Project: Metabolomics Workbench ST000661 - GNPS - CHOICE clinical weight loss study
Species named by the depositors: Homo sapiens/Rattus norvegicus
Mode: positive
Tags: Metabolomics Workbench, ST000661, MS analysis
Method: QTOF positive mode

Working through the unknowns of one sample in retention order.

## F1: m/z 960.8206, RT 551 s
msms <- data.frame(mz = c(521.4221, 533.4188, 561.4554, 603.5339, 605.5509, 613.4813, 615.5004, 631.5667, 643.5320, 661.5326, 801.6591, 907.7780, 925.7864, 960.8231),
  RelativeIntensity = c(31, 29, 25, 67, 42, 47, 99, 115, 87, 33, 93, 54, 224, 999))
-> Tentative composition C59H108NO8+. What was isolated is the M+2 isotope of that ion. Estimated probability 0.54.

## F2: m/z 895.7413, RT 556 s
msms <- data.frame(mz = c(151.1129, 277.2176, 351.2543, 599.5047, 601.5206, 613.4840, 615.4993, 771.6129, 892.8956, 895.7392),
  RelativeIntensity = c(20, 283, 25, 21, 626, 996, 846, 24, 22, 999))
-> Tentative composition C55H100NaO7+.
Peak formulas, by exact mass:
- 277.2176 C18H29O2+
- 895.7392 C55H100NaO7+ precursor

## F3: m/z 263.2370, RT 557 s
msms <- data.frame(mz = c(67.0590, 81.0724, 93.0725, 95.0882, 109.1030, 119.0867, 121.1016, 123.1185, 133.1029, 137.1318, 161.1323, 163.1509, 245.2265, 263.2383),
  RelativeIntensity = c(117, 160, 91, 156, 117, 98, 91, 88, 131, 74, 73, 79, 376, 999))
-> Tentative composition C18H31O+. Possibly formed in the source.

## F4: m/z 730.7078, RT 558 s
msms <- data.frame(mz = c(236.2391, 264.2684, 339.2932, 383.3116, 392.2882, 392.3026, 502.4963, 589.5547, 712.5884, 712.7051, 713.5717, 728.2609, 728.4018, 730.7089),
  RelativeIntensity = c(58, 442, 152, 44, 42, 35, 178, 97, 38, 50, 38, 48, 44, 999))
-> Probably Cer 48:3;O2, C48H91NO3, as [M+H]+. Estimated probability 0.76.
Peak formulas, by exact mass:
- 236.2391 C16H30N+
- 264.2684 C18H34N+
- 339.2932 C24H37N+•
- 589.5547 C39H73O3+
- 730.7089 C48H92NO3+ precursor

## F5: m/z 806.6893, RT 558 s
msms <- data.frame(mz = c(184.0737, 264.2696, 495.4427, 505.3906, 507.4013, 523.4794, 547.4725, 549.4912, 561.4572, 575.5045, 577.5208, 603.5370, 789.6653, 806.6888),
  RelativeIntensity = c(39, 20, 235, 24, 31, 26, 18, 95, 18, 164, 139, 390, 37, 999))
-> Tentative composition C49H92NO7+.
Peak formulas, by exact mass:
- 264.2696 C18H34N+
- 495.4427 C31H59O4+
- 505.3906 C31H53O5+
- 547.4725 C35H63O4+
- 549.4912 C35H65O4+
- 575.5045 C37H67O4+
- 577.5208 C37H69O4+
- 603.5370 C39H71O4+
- 789.6653 C49H89O7+
- 806.6888 C49H92NO7+ precursor

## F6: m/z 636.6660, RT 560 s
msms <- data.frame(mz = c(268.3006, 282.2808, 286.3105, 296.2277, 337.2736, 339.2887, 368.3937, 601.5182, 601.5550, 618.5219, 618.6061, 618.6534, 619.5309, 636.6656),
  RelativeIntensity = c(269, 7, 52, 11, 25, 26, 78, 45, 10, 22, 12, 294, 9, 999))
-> Composition C42H86NO2+; not identified further. This scan alone may not settle the call.

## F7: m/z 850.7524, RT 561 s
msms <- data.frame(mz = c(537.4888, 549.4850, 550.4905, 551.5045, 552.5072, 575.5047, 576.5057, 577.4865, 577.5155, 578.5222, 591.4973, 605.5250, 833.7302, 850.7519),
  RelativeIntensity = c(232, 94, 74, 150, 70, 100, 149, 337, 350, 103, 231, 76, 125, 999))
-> Tentative composition C52H100NO7+. Estimated probability 0.80.
Peak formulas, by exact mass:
- 537.4888 C34H65O4+
- 551.5045 C35H67O4+
- 575.5047 C37H67O4+
- 577.4865 C36H65O5+
- 591.4973 C37H67O5+
- 850.7519 C52H100NO7+ precursor

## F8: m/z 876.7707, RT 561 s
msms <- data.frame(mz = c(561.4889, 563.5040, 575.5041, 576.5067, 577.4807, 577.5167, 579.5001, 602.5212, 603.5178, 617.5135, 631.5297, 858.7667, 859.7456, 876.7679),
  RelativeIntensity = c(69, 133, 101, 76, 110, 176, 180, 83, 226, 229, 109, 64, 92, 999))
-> Tentative composition C54H102NO7+. This scan alone may not settle the call.

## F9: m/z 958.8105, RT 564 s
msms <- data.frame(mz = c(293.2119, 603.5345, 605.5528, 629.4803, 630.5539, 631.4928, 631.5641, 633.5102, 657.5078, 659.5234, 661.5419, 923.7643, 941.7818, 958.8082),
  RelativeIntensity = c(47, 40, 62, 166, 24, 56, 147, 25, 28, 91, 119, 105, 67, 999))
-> Tentative composition C59H108NO8+.
Peak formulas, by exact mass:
- 293.2119 C18H29O3+
- 603.5345 C39H71O4+
- 605.5528 C39H73O4+
- 629.4803 C39H65O6+
- 631.4928 C39H67O6+
- 633.5102 C39H69O6+
- 657.5078 C41H69O6+
- 659.5234 C41H71O6+
- 661.5419 C41H73O6+
- 941.7818 C59H105O8+
- 958.8082 C59H108NO8+ precursor

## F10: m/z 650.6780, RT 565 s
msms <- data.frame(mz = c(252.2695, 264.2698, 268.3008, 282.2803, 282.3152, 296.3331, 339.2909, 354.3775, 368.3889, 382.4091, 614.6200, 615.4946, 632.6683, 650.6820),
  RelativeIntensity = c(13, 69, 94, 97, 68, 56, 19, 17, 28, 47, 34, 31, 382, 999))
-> Likely formula C43H87NO2 ([M+H]+, ion C43H88NO2+).

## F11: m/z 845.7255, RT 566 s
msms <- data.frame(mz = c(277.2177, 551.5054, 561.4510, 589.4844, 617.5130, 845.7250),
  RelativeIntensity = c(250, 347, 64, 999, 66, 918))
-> Tentative composition C53H97O7+.
Peak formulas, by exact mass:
- 277.2177 C18H29O2+
- 551.5054 C35H67O4+
- 561.4510 C35H61O5+
- 589.4844 C37H65O5+
- 617.5130 C39H69O5+
- 845.7250 C53H97O7+ precursor

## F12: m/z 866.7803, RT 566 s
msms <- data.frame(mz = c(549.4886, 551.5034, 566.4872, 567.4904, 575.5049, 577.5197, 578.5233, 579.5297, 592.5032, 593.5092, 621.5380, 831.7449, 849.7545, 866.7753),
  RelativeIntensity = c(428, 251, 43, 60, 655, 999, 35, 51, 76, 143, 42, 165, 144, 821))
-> Precursor loses NH3 to 849.7545, H2O + NH3 to 831.7449. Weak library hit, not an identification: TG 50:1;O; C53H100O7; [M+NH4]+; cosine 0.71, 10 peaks.

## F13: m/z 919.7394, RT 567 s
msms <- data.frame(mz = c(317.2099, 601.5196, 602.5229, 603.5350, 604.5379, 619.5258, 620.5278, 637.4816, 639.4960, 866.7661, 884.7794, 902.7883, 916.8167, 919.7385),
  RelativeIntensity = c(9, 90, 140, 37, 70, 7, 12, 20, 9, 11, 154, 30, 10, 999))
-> Composition C57H100NaO7+; not identified further. Another ion of the same compound would help confirm this.

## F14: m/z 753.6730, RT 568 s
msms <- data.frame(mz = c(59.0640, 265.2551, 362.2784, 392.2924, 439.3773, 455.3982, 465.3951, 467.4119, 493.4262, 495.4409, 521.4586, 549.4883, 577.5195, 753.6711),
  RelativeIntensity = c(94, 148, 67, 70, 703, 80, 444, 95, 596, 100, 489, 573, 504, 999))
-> Tentative formulas, best first: C45H89N2O6+ (score 0.35, explains 89%).

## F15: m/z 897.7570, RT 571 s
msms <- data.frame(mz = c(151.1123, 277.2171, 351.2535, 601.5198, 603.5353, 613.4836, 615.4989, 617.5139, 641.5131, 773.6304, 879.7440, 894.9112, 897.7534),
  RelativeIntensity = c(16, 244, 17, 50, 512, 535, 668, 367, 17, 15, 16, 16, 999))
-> Tentative composition C57H101O7+. Another ion of the same compound would help confirm this. Estimated probability 0.60.
Peak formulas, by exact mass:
- 277.2171 C18H29O2+
- 601.5198 C39H69O4+
- 603.5353 C39H71O4+
- 613.4836 C39H65O5+
- 615.4989 C39H67O5+
- 617.5139 C39H69O5+
- 897.7534 C57H101O7+ precursor

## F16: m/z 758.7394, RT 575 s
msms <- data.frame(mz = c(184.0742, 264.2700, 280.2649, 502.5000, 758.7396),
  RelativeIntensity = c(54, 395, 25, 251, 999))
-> Tentative formulas, best first: C50H96NO3+ (score 0.88, explains 76%). Under C50H96NO3+: main product ions: 502.5000 C34H64NO+, 280.2649 C18H34NO+, 264.2700 C18H34N+.

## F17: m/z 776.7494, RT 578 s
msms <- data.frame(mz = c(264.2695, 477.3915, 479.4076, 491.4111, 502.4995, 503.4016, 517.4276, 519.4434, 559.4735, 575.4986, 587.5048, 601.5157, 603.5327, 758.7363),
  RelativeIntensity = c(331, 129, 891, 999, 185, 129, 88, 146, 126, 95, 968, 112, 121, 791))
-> Composition C50H98NO4+; not identified further. This scan alone may not settle the call.

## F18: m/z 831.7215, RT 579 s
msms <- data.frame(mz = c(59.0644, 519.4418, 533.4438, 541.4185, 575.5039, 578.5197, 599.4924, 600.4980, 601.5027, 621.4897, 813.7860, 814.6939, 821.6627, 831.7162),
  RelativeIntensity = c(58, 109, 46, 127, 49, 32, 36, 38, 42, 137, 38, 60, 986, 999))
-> Tentative composition C51H95N2O6+. Another ion of the same compound would help confirm this.

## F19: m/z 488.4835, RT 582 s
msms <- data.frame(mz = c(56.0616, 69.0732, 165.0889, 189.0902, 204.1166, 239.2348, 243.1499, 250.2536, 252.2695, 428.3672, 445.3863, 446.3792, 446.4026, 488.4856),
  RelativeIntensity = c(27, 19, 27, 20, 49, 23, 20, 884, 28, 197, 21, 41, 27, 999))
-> Probably Cer 33:1;O2, C33H65NO3, as [M+H-2H2O]+. Estimated probability 0.84.
Peak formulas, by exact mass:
- 250.2536 C17H32N+
- 488.4856 C33H62NO+ precursor

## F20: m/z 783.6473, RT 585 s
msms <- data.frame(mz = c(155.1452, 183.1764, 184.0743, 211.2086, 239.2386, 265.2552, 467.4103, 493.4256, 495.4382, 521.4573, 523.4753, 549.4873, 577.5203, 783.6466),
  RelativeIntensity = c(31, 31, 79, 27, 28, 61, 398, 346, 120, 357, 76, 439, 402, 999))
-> Tentative composition C48H88NaO6+. Estimated probability 0.53.
Peak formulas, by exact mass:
- 184.0743 C9H12O4+•
- 239.2386 C16H31O+
- 495.4382 C29H60NaO4+
- 523.4753 C33H63O4+
- 783.6466 C48H88NaO6+ precursor

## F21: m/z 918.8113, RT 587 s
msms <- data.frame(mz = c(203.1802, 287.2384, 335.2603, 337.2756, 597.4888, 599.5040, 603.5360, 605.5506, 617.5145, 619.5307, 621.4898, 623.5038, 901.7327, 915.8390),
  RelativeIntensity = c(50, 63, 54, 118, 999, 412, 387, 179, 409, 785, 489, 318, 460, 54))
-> Composition C57H108NO7+; not identified further.

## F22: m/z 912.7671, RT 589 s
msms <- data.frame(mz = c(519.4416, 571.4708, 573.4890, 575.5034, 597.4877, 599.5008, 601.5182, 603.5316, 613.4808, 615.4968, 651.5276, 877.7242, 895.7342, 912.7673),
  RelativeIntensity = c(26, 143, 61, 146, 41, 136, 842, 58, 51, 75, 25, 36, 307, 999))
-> Tentative composition C57H102NO7+.
Peak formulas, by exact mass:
- 573.4890 C37H65O4+
- 575.5034 C37H67O4+
- 597.4877 C39H65O4+
- 601.5182 C39H69O4+
- 912.7673 C57H102NO7+ precursor

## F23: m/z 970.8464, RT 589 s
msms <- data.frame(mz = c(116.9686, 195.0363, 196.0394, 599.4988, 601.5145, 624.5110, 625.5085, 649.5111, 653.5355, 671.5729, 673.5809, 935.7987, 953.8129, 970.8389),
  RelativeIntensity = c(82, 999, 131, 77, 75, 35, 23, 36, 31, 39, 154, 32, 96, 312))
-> Tentative composition C61H112NO7+. Another ion of the same compound would help confirm this.

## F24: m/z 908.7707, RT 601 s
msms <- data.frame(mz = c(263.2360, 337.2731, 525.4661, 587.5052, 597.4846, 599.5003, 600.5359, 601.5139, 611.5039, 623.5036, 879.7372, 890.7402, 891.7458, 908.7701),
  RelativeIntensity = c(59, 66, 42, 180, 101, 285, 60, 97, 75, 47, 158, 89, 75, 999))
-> Tentative composition C58H102NO6+. Estimated probability 0.79.
Peak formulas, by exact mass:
- 337.2731 C21H37O3+
- 525.4661 C36H61O2+
- 587.5052 C38H67O4+
- 600.5359 C39H70NO3+
- 611.5039 C40H67O4+
- 623.5036 C41H67O4+
- 879.7372 C56H97NO6+•
- 890.7402 C58H98O6+•
- 891.7458 C58H99O6+
- 908.7701 C58H102NO6+ precursor

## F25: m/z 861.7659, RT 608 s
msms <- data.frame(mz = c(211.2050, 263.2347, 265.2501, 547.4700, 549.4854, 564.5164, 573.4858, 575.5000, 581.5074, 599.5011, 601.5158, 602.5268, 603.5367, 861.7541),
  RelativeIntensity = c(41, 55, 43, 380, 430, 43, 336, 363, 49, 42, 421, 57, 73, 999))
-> Tentative composition C53H101N2O6+. Another ion of the same compound would help confirm this. Estimated probability 0.87.
Peak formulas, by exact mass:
- 263.2347 C13H31N2O3+
- 547.4700 C30H63N2O6+
- 549.4854 C30H65N2O6+
- 573.4858 C32H65N2O6+
- 575.5000 C32H67N2O6+
- 599.5011 C34H67N2O6+
- 601.5158 C34H69N2O6+
- 603.5367 C39H71O4+

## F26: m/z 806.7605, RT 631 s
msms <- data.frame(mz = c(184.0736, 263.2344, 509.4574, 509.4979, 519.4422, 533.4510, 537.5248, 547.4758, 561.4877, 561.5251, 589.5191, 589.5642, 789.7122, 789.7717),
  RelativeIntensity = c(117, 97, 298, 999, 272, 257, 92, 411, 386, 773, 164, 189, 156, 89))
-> Tentative composition C51H100NO5+.

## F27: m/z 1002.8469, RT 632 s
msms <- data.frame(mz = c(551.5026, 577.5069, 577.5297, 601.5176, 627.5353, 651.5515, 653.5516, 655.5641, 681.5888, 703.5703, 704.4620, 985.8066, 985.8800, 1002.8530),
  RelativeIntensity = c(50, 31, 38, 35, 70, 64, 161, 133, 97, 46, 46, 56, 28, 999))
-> Tentative composition C65H112NO6+.

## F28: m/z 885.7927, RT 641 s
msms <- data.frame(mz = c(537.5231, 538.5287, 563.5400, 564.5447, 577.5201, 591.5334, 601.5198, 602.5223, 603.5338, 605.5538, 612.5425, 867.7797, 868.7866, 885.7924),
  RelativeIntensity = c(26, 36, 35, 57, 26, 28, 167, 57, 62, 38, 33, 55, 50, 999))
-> Likely formula C57H104O6 ([M+H]+, ion C57H105O6+). Likely class: Glycerolipids. Estimated probability 0.74.
Peak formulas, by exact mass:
- 537.5231 C35H69O3+
- 563.5400 C37H71O3+
- 577.5201 C37H69O4+
- 591.5334 C38H71O4+
- 601.5198 C39H69O4+
- 603.5338 C39H71O4+
- 605.5538 C39H73O4+
- 867.7797 C57H103O5+
- 868.7866 C57H104O5+•
- 885.7924 C57H105O6+ precursor

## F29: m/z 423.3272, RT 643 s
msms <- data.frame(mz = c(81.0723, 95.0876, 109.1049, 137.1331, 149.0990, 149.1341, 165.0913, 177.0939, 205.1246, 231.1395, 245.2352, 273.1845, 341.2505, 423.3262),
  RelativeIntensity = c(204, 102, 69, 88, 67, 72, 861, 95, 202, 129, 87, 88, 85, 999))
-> Composition C29H43O2+; not identified further. Likely class: Prenol lipids. This scan alone may not settle the call. Estimated probability 0.91.
Peak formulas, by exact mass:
- 137.1331 C10H17+
- 165.0913 C10H13O2+
- 231.1395 C15H19O2+
- 273.1845 C18H25O2+
- 423.3262 C29H43O2+ precursor
Candidates, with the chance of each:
- Vatiquinone, CC(C)=CCCC(C)=CCCC(C)=CCCC(C)(O)CCC1=C(C)C(=O)C(C)=C(C)C1=O as [M+H-H2O]+, p=26%
- CC(C)=CCCC(C)=CC=CC(C)=CCCC1(C)CCc2c(C)c(O)c(C)c(C)c2O1 as [M+H]+, p=8%
- none of these, p=66%
